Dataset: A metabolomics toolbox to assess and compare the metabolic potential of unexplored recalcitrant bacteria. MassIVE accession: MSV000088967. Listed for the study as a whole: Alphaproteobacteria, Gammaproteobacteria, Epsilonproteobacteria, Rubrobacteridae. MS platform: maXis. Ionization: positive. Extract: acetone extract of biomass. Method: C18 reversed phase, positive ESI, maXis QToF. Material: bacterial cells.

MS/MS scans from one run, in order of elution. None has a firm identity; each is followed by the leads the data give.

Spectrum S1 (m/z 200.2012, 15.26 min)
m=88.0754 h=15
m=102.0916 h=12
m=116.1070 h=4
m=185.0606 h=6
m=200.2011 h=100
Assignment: [M+H]+ of C12H25NO; a weak lead is Dodecanamide, CCCCCCCCCCCC(N)=O or something close to it. Estimated probability 0.58.
Annotated peaks: 88.0754 = C4H10NO+ (C8H16 lost) | 102.0916 = C5H12NO+ (C7H14 lost) | 116.1070 = C6H14NO+ (C6H12 lost) | 200.2011 = precursor
Candidates for C12H25NO [M+H]+, with the chance of each: Dodecanamide, CCCCCCCCCCCC(N)=O 0.58 | not listed 0.42

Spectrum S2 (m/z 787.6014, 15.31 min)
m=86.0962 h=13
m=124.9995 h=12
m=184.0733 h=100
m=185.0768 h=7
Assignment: Tentative composition C44H85NO8P+. The selected precursor is its M+1 isotope peak. Estimated probability 0.88.

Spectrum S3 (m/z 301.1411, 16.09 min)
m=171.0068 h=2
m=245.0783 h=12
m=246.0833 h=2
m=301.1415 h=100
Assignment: Likely Dibutyl phthalate, CCCCOC(=O)c1ccccc1C(=O)OCCCC or a close isomer (C16H22O4, [M+Na]+). Estimated probability 0.74.
Annotated peaks: 245.0783 = C12H14NaO4+ (C4H8 lost) | 301.1415 = precursor
Candidates for C16H22O4 [M+Na]+, with the chance of each: Dibutyl phthalate, CCCCOC(=O)c1ccccc1C(=O)OCCCC 0.74 | Diisobutyl phthalate, CC(C)COC(=O)c1ccccc1C(=O)OCC(C)C 0.09 | not listed 0.17

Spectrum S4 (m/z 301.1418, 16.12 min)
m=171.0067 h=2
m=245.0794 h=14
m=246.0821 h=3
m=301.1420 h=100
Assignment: Likely Dibutyl phthalate, CCCCOC(=O)c1ccccc1C(=O)OCCCC or a close isomer (C16H22O4, [M+Na]+). Estimated probability 0.74.
Annotated peaks: 245.0794 = C12H14NaO4+ (C4H8 lost) | 301.1420 = precursor
Candidates for C16H22O4 [M+Na]+, with the chance of each: Dibutyl phthalate, CCCCOC(=O)c1ccccc1C(=O)OCCCC 0.74 | Diisobutyl phthalate, CC(C)COC(=O)c1ccccc1C(=O)OCC(C)C 0.09 | not listed 0.17

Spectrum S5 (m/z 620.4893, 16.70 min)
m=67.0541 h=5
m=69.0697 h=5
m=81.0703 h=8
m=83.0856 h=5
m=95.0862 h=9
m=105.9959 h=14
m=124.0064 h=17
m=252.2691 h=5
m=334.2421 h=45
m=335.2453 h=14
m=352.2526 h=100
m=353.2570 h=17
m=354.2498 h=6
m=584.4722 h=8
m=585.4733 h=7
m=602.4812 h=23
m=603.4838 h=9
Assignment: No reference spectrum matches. No formula scored well. Neutral losses: H2O to 602.4812. Fragments with one fitting formula: 95.0862 C7H11+, 83.0856 C6H11+, 69.0697 C5H9+.

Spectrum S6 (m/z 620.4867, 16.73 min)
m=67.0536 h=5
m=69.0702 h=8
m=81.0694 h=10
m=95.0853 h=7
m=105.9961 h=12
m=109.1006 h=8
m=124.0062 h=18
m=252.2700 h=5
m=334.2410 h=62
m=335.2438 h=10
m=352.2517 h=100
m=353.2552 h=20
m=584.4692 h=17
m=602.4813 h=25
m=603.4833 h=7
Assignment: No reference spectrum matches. No formula scored well. Neutral losses: 2 H2O to 584.4692. Fragments with one fitting formula: 69.0702 C5H9+.

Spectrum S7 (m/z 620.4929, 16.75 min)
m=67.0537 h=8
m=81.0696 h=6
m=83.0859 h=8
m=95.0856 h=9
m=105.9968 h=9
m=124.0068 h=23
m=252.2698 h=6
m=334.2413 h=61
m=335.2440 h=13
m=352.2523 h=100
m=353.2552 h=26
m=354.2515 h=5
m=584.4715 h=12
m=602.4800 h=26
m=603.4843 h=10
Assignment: C34H70NO6S+; most likely C34H69NO6S as [M+H]+. No structure assigned. This scan alone may not settle the call. Estimated probability 0.77.
Annotated peaks: 67.0537 = C5H7+ | 81.0696 = C6H9+ | 83.0859 = C6H11+ | 95.0856 = C7H11+ | 105.9968 = C2H4NO2S+ | 124.0068 = C2H6NO3S+ | 252.2698 = C17H34N+ | 352.2523 = C17H38NO4S+ | 584.4715 = C34H66NO4S+ (2 H2O lost) | 602.4800 = C34H68NO5S+ (H2O lost)
Candidates for C34H69NO6S [M+H]+, with the chance of each: Sulfobacin A, CC(C)CCCCCCCCCCCC(O)CC(=O)NC(CS(=O)(=O)O)C(O)CCCCCCCCCCCC(C)C 0.21 | CCCCCCCCCCCCCCCC(O)C(=O)NC(CS(=O)(=O)O)C(O)CCCCCCCCCCCCCC 0.11 | CC(C)CCCCCCCCCCCCC(O)C(=O)NC(CS(=O)(=O)O)C(O)CCCCCCCCCCCC(C)C (in silico) 0.03 | not listed 0.65

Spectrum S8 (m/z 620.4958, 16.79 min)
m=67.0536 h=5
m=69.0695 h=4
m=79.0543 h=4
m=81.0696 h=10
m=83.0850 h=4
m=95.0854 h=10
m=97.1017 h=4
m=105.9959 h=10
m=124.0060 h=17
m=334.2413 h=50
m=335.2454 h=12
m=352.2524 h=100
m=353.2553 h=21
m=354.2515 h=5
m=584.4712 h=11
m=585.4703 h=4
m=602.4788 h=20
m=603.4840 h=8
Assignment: Tentative composition C34H70NO6S+. This scan alone may not settle the call. Estimated probability 0.60.
Annotated peaks: 67.0536 = C5H7+ | 69.0695 = C5H9+ | 79.0543 = C6H7+ | 81.0696 = C6H9+ | 83.0850 = C6H11+ | 95.0854 = C7H11+ | 105.9959 = C2H4NO2S+ | 124.0060 = C2H6NO3S+ | 352.2524 = C17H38NO4S+ | 584.4712 = C34H66NO4S+ (2 H2O lost) | 602.4788 = C34H68NO5S+ (H2O lost)
Candidates for C34H69NO6S [M+H]+, with the chance of each: Sulfobacin A, CC(C)CCCCCCCCCCCC(O)CC(=O)NC(CS(=O)(=O)O)C(O)CCCCCCCCCCCC(C)C 0.16 | CCCCCCCCCCCCCCCC(O)C(=O)NC(CS(=O)(=O)O)C(O)CCCCCCCCCCCCCC 0.08 | not listed 0.76

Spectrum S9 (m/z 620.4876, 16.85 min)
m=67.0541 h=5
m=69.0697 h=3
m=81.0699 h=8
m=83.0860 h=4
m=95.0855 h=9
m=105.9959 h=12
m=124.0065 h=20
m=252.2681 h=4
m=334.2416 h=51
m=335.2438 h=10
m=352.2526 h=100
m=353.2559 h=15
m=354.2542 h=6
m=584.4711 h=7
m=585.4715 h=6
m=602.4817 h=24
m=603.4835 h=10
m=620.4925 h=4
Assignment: C34H70NO6S+; most likely C34H69NO6S as [M+H]+. No structure assigned. This scan alone may not settle the call. Estimated probability 0.70.
Annotated peaks: 67.0541 = C5H7+ | 81.0699 = C6H9+ | 95.0855 = C7H11+ | 105.9959 = C2H4NO2S+ | 124.0065 = C2H6NO3S+ | 352.2526 = C17H38NO4S+ | 584.4711 = C34H66NO4S+ (2 H2O lost) | 602.4817 = C34H68NO5S+ (H2O lost) | 620.4925 = precursor
Candidates for C34H69NO6S [M+H]+, with the chance of each: Sulfobacin A, CC(C)CCCCCCCCCCCC(O)CC(=O)NC(CS(=O)(=O)O)C(O)CCCCCCCCCCCC(C)C 0.19 | CCCCCCCCCCCCCCCC(O)C(=O)NC(CS(=O)(=O)O)C(O)CCCCCCCCCCCCCC 0.10 | not listed 0.71

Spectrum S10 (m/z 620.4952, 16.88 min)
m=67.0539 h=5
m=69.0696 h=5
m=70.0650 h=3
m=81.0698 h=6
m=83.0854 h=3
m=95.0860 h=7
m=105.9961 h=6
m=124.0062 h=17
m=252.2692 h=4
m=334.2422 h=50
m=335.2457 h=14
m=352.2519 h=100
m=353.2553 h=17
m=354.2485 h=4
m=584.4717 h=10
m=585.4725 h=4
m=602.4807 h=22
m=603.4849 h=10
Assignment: C34H70NO6S+; most likely C34H69NO6S as [M+H]+. No structure assigned. This scan alone may not settle the call. Estimated probability 0.77.
Annotated peaks: 67.0539 = C5H7+ | 69.0696 = C5H9+ | 81.0698 = C6H9+ | 95.0860 = C7H11+ | 105.9961 = C2H4NO2S+ | 124.0062 = C2H6NO3S+ | 334.2422 = C17H36NO3S+ | 352.2519 = C17H38NO4S+ | 584.4717 = C34H66NO4S+ (2 H2O lost) | 602.4807 = C34H68NO5S+ (H2O lost)
Candidates for C34H69NO6S [M+H]+, with the chance of each: Sulfobacin A, CC(C)CCCCCCCCCCCC(O)CC(=O)NC(CS(=O)(=O)O)C(O)CCCCCCCCCCCC(C)C 0.21 | CCCCCCCCCCCCCCCC(O)C(=O)NC(CS(=O)(=O)O)C(O)CCCCCCCCCCCCCC 0.11 | CC(C)CCCCCCCCCCCCC(O)C(=O)NC(CS(=O)(=O)O)C(O)CCCCCCCCCCCC(C)C (in silico) 0.03 | not listed 0.65

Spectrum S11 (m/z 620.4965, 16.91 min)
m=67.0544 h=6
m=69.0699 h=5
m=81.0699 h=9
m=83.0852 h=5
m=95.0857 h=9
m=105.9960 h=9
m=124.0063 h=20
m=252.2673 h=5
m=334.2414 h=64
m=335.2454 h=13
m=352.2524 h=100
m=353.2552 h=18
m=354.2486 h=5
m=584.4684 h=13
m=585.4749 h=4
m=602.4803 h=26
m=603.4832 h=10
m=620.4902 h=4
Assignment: C34H70NO6S+; most likely C34H69NO6S as [M+H]+. No structure assigned. This scan alone may not settle the call. Estimated probability 0.74.
Annotated peaks: 67.0544 = C5H7+ | 69.0699 = C5H9+ | 81.0699 = C6H9+ | 83.0852 = C6H11+ | 95.0857 = C7H11+ | 105.9960 = C2H4NO2S+ | 124.0063 = C2H6NO3S+ | 252.2673 = C17H34N+ | 352.2524 = C17H38NO4S+ | 584.4684 = C34H66NO4S+ (2 H2O lost) | 602.4803 = C34H68NO5S+ (H2O lost) | 620.4902 = precursor
Candidates for C34H69NO6S [M+H]+, with the chance of each: Sulfobacin A, CC(C)CCCCCCCCCCCC(O)CC(=O)NC(CS(=O)(=O)O)C(O)CCCCCCCCCCCC(C)C 0.21 | CCCCCCCCCCCCCCCC(O)C(=O)NC(CS(=O)(=O)O)C(O)CCCCCCCCCCCCCC 0.11 | CC(C)CCCCCCCCCCCCC(O)C(=O)NC(CS(=O)(=O)O)C(O)CCCCCCCCCCCC(C)C (in silico) 0.03 | not listed 0.65

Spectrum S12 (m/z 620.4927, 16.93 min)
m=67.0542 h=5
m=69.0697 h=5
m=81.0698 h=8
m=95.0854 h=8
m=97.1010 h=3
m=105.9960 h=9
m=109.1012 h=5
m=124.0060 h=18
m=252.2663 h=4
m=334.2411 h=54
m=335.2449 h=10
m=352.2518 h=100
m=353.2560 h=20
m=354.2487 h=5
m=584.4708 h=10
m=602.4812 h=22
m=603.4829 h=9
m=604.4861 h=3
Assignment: C34H70NO6S+; most likely C34H69NO6S as [M+H]+. No structure assigned. Likely class: Fatty Acyls. This scan alone may not settle the call. Estimated probability 0.84.
Annotated peaks: 67.0542 = C5H7+ | 69.0697 = C5H9+ | 81.0698 = C6H9+ | 95.0854 = C7H11+ | 105.9960 = C2H4NO2S+ | 109.1012 = C8H13+ | 124.0060 = C2H6NO3S+ | 352.2518 = C17H38NO4S+ | 584.4708 = C34H66NO4S+ (2 H2O lost) | 602.4812 = C34H68NO5S+ (H2O lost)
Candidates for C34H69NO6S [M+H]+, with the chance of each: Sulfobacin A, CC(C)CCCCCCCCCCCC(O)CC(=O)NC(CS(=O)(=O)O)C(O)CCCCCCCCCCCC(C)C 0.24 | CCCCCCCCCCCCCCCC(O)C(=O)NC(CS(=O)(=O)O)C(O)CCCCCCCCCCCCCC 0.12 | CC(C)CCCCCCCCCCCCC(O)C(=O)NC(CS(=O)(=O)O)C(O)CCCCCCCCCCCC(C)C (in silico) 0.03 | not listed 0.61

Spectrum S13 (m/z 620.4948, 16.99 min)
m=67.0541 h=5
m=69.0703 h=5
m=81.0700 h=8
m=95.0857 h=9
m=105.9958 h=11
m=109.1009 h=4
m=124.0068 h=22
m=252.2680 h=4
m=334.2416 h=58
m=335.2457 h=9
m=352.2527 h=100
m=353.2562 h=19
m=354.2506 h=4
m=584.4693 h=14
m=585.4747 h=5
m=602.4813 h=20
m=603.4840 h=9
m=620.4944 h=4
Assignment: Tentative composition C34H70NO6S+. This scan alone may not settle the call. Estimated probability 0.73.
Annotated peaks: 67.0541 = C5H7+ | 69.0703 = C5H9+ | 81.0700 = C6H9+ | 95.0857 = C7H11+ | 105.9958 = C2H4NO2S+ | 124.0068 = C2H6NO3S+ | 252.2680 = C17H34N+ | 352.2527 = C17H38NO4S+ | 584.4693 = C34H66NO4S+ (2 H2O lost) | 602.4813 = C34H68NO5S+ (H2O lost) | 620.4944 = precursor
Candidates for C34H69NO6S [M+H]+, with the chance of each: Sulfobacin A, CC(C)CCCCCCCCCCCC(O)CC(=O)NC(CS(=O)(=O)O)C(O)CCCCCCCCCCCC(C)C 0.19 | CCCCCCCCCCCCCCCC(O)C(=O)NC(CS(=O)(=O)O)C(O)CCCCCCCCCCCCCC 0.10 | not listed 0.71

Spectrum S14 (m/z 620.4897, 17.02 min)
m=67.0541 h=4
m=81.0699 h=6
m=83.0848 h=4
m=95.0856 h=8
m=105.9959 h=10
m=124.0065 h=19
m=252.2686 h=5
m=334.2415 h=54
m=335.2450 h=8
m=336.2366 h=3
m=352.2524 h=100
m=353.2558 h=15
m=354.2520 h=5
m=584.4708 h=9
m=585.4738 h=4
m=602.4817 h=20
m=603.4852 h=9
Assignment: Tentative composition C34H70NO6S+. This scan alone may not settle the call. Estimated probability 0.72.
Annotated peaks: 81.0699 = C6H9+ | 95.0856 = C7H11+ | 105.9959 = C2H4NO2S+ | 124.0065 = C2H6NO3S+ | 252.2686 = C17H34N+ | 352.2524 = C17H38NO4S+ | 584.4708 = C34H66NO4S+ (2 H2O lost) | 602.4817 = C34H68NO5S+ (H2O lost)
Candidates for C34H69NO6S [M+H]+, with the chance of each: Sulfobacin A, CC(C)CCCCCCCCCCCC(O)CC(=O)NC(CS(=O)(=O)O)C(O)CCCCCCCCCCCC(C)C 0.19 | CCCCCCCCCCCCCCCC(O)C(=O)NC(CS(=O)(=O)O)C(O)CCCCCCCCCCCCCC 0.10 | not listed 0.71

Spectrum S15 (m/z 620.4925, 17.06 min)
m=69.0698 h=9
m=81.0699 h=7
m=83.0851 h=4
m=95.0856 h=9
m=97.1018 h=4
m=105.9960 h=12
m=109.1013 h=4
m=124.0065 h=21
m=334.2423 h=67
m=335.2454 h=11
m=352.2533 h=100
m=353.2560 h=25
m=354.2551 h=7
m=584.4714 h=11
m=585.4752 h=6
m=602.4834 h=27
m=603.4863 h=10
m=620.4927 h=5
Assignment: C34H70NO6S+; most likely C34H69NO6S as [M+H]+. No structure assigned. This scan alone may not settle the call. Estimated probability 0.83.
Annotated peaks: 69.0698 = C5H9+ | 81.0699 = C6H9+ | 83.0851 = C6H11+ | 95.0856 = C7H11+ | 97.1018 = C7H13+ | 105.9960 = C2H4NO2S+ | 109.1013 = C8H13+ | 124.0065 = C2H6NO3S+ | 334.2423 = C17H36NO3S+ | 352.2533 = C17H38NO4S+ | 584.4714 = C34H66NO4S+ (2 H2O lost) | 602.4834 = C34H68NO5S+ (H2O lost) | 620.4927 = precursor
Candidates for C34H69NO6S [M+H]+, with the chance of each: Sulfobacin A, CC(C)CCCCCCCCCCCC(O)CC(=O)NC(CS(=O)(=O)O)C(O)CCCCCCCCCCCC(C)C 0.24 | CCCCCCCCCCCCCCCC(O)C(=O)NC(CS(=O)(=O)O)C(O)CCCCCCCCCCCCCC 0.12 | CC(C)CCCCCCCCCCCCC(O)C(=O)NC(CS(=O)(=O)O)C(O)CCCCCCCCCCCC(C)C (in silico) 0.03 | not listed 0.61

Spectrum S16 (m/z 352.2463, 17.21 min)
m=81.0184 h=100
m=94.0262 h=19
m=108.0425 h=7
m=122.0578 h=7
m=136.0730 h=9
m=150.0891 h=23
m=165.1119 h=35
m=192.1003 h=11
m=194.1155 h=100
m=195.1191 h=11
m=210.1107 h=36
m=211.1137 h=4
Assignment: C18H35NNaO4+; most likely C18H35NO4 as [M+Na]+. No structure assigned. Estimated probability 0.77.
Annotated peaks: 81.0184 = CH5O4+ | 94.0262 = C3H5NNaO+ | 122.0578 = C5H9NNaO+ | 136.0730 = C6H11NNaO+ | 150.0891 = C7H13NNaO+ | 165.1119 = C7H17O4+ (C11H18NNa lost) | 194.1155 = C9H17NNaO2+ (C9H18O2 lost) | 210.1107 = C9H17NNaO3+ (C9H18O lost)
Candidates for C18H35NO4 [M+Na]+, with the chance of each: CCCCCCCCC1OOC(CCCCCCCC(N)=O)O1 (in silico) 0.19 | not listed 0.81

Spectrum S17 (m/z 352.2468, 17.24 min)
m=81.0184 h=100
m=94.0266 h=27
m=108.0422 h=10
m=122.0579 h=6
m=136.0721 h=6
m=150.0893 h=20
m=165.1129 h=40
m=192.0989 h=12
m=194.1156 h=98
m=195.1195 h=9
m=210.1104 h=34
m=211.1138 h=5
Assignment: C18H35NNaO4+; most likely C18H35NO4 as [M+Na]+. No structure assigned. Estimated probability 0.77.
Annotated peaks: 81.0184 = CH5O4+ | 94.0266 = C3H5NNaO+ | 108.0422 = C4H7NNaO+ | 122.0579 = C5H9NNaO+ | 136.0721 = C6H11NNaO+ | 150.0893 = C7H13NNaO+ | 165.1129 = C7H17O4+ (C11H18NNa lost) | 192.0989 = C9H15NNaO2+ (C9H20O2 lost) | 194.1156 = C9H17NNaO2+ (C9H18O2 lost) | 210.1104 = C9H17NNaO3+ (C9H18O lost)
Candidates for C18H35NO4 [M+Na]+, with the chance of each: CCCCCCCCC1OOC(CCCCCCCC(N)=O)O1 (in silico) 0.19 | not listed 0.81

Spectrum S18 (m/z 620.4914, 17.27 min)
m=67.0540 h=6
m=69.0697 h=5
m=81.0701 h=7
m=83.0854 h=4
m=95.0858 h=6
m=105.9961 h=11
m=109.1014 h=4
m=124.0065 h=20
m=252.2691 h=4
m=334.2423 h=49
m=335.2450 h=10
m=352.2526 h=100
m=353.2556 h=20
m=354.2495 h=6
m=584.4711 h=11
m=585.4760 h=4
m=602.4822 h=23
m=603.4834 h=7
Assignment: C34H70NO6S+; most likely C34H69NO6S as [M+H]+. No structure assigned. This scan alone may not settle the call. Estimated probability 0.76.
Annotated peaks: 67.0540 = C5H7+ | 69.0697 = C5H9+ | 81.0701 = C6H9+ | 83.0854 = C6H11+ | 95.0858 = C7H11+ | 105.9961 = C2H4NO2S+ | 124.0065 = C2H6NO3S+ | 334.2423 = C17H36NO3S+ | 352.2526 = C17H38NO4S+ | 584.4711 = C34H66NO4S+ (2 H2O lost) | 602.4822 = C34H68NO5S+ (H2O lost)
Candidates for C34H69NO6S [M+H]+, with the chance of each: Sulfobacin A, CC(C)CCCCCCCCCCCC(O)CC(=O)NC(CS(=O)(=O)O)C(O)CCCCCCCCCCCC(C)C 0.21 | CCCCCCCCCCCCCCCC(O)C(=O)NC(CS(=O)(=O)O)C(O)CCCCCCCCCCCCCC 0.11 | CC(C)CCCCCCCCCCCCC(O)C(=O)NC(CS(=O)(=O)O)C(O)CCCCCCCCCCCC(C)C (in silico) 0.03 | not listed 0.65

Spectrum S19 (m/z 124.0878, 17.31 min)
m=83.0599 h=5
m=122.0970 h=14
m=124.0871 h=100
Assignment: Tentative composition C6H10N3+.

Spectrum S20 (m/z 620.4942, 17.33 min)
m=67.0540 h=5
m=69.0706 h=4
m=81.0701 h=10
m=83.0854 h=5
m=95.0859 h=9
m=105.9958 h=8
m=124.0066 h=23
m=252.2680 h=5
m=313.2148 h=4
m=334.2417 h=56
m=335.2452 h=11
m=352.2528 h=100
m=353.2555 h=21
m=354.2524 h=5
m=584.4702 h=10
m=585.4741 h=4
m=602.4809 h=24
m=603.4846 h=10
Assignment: C34H70NO6S+; most likely C34H69NO6S as [M+H]+. No structure assigned. Likely class: Fatty Acyls. This scan alone may not settle the call. Estimated probability 0.83.
Annotated peaks: 67.0540 = C5H7+ | 69.0706 = C5H9+ | 81.0701 = C6H9+ | 83.0854 = C6H11+ | 95.0859 = C7H11+ | 105.9958 = C2H4NO2S+ | 124.0066 = C2H6NO3S+ | 252.2680 = C17H34N+ | 313.2148 = C21H29O2+ | 352.2528 = C17H38NO4S+ | 584.4702 = C34H66NO4S+ (2 H2O lost) | 602.4809 = C34H68NO5S+ (H2O lost)
Candidates for C34H69NO6S [M+H]+, with the chance of each: Sulfobacin A, CC(C)CCCCCCCCCCCC(O)CC(=O)NC(CS(=O)(=O)O)C(O)CCCCCCCCCCCC(C)C 0.24 | CCCCCCCCCCCCCCCC(O)C(=O)NC(CS(=O)(=O)O)C(O)CCCCCCCCCCCCCC 0.12 | CC(C)CCCCCCCCCCCCC(O)C(=O)NC(CS(=O)(=O)O)C(O)CCCCCCCCCCCC(C)C (in silico) 0.03 | not listed 0.61

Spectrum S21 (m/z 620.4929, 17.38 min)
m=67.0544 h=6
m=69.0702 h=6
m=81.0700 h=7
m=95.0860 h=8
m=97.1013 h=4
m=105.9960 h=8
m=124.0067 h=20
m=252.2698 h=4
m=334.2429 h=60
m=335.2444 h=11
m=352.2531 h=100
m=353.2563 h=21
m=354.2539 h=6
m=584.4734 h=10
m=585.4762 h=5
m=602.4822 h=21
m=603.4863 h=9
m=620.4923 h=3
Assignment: C34H70NO6S+; most likely C34H69NO6S as [M+H]+. No structure assigned. Likely class: Fatty Acyls. This scan alone may not settle the call. Estimated probability 0.85.
Annotated peaks: 67.0544 = C5H7+ | 69.0702 = C5H9+ | 81.0700 = C6H9+ | 95.0860 = C7H11+ | 105.9960 = C2H4NO2S+ | 124.0067 = C2H6NO3S+ | 252.2698 = C17H34N+ | 334.2429 = C17H36NO3S+ | 352.2531 = C17H38NO4S+ | 584.4734 = C34H66NO4S+ (2 H2O lost) | 602.4822 = C34H68NO5S+ (H2O lost) | 620.4923 = precursor
Candidates for C34H69NO6S [M+H]+, with the chance of each: Sulfobacin A, CC(C)CCCCCCCCCCCC(O)CC(=O)NC(CS(=O)(=O)O)C(O)CCCCCCCCCCCC(C)C 0.24 | CCCCCCCCCCCCCCCC(O)C(=O)NC(CS(=O)(=O)O)C(O)CCCCCCCCCCCCCC 0.12 | CC(C)CCCCCCCCCCCCC(O)C(=O)NC(CS(=O)(=O)O)C(O)CCCCCCCCCCCC(C)C (in silico) 0.03 | not listed 0.61

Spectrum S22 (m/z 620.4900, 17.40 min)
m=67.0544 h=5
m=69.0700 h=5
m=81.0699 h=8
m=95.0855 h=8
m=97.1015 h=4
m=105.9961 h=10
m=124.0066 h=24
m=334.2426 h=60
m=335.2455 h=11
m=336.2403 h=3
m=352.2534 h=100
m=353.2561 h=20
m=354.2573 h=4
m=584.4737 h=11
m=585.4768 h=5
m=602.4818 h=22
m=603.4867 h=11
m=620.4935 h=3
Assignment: C34H70NO6S+; most likely C34H69NO6S as [M+H]+. No structure assigned. This scan alone may not settle the call. Estimated probability 0.81.
Annotated peaks: 67.0544 = C5H7+ | 69.0700 = C5H9+ | 81.0699 = C6H9+ | 95.0855 = C7H11+ | 105.9961 = C2H4NO2S+ | 124.0066 = C2H6NO3S+ | 334.2426 = C17H36NO3S+ | 352.2534 = C17H38NO4S+ | 584.4737 = C34H66NO4S+ (2 H2O lost) | 602.4818 = C34H68NO5S+ (H2O lost) | 620.4935 = precursor
Candidates for C34H69NO6S [M+H]+, with the chance of each: Sulfobacin A, CC(C)CCCCCCCCCCCC(O)CC(=O)NC(CS(=O)(=O)O)C(O)CCCCCCCCCCCC(C)C 0.24 | CCCCCCCCCCCCCCCC(O)C(=O)NC(CS(=O)(=O)O)C(O)CCCCCCCCCCCCCC 0.12 | CC(C)CCCCCCCCCCCCC(O)C(=O)NC(CS(=O)(=O)O)C(O)CCCCCCCCCCCC(C)C (in silico) 0.03 | not listed 0.61

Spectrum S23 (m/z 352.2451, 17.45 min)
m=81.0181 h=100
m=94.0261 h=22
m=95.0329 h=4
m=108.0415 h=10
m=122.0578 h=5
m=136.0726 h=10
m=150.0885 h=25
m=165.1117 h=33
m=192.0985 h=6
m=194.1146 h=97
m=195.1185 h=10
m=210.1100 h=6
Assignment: C18H35NNaO4+; most likely C18H35NO4 as [M+Na]+. No structure assigned. Estimated probability 0.78.
Annotated peaks: 81.0181 = CH5O4+ | 94.0261 = C3H5NNaO+ | 95.0329 = C2H7O4+ | 108.0415 = C4H7NNaO+ | 122.0578 = C5H9NNaO+ | 136.0726 = C6H11NNaO+ | 150.0885 = C7H13NNaO+ | 165.1117 = C7H17O4+ (C11H18NNa lost) | 192.0985 = C9H15NNaO2+ (C9H20O2 lost) | 194.1146 = C9H17NNaO2+ (C9H18O2 lost) | 210.1100 = C9H17NNaO3+ (C9H18O lost)
Candidates for C18H35NO4 [M+Na]+, with the chance of each: CCCCCCCCC1OOC(CCCCCCCC(N)=O)O1 (in silico) 0.19 | not listed 0.81

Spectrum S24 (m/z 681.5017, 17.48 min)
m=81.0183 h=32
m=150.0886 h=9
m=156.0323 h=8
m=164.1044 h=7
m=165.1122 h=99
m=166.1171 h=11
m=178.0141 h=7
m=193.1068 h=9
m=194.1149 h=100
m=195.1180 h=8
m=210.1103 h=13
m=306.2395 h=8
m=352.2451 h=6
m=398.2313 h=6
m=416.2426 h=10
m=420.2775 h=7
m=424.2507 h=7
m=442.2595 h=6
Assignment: C36H70N2NaO8+; most likely C18H35NO4 as [2M+Na]+. No structure assigned. This ion alone may not settle the call. Estimated probability 0.72.
Annotated peaks: 81.0183 = CH5O4+ | 150.0886 = C7H13NNaO+ | 164.1044 = C8H15NNaO+ | 165.1122 = C7H17O4+ | 193.1068 = C8H17O5+ | 194.1149 = C9H17NNaO2+

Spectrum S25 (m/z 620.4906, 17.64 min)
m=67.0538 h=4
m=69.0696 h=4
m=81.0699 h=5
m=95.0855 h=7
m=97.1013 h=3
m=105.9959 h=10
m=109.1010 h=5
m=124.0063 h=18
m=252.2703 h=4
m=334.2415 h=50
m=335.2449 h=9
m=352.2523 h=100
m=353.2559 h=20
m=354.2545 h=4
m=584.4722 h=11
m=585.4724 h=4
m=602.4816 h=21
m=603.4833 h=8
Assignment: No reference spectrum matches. No formula scored well. Neutral losses: H2O to 602.4816, 2 H2O to 584.4722.
